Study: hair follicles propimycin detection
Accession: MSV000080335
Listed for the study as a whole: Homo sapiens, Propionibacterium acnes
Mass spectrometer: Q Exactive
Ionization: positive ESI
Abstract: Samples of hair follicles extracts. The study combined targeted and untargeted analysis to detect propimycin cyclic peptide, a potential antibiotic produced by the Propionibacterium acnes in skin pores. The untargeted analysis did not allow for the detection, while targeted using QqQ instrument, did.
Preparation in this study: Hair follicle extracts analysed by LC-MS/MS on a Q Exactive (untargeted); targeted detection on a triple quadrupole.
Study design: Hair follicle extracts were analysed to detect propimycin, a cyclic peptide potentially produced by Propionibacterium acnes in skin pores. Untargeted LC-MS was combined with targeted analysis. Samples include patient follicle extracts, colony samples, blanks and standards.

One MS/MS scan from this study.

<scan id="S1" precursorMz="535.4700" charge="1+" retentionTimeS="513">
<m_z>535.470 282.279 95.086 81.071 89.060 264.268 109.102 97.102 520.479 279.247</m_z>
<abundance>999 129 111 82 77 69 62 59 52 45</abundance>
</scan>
Small ions: 109.102 C8H13+, 97.102 C7H13+, 95.086 C7H11+, 89.060 C4H9O2+, 81.071 C6H9+. Possible markers: 89.060 (polyethylene glycol unit). Formula: undetermined. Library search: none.
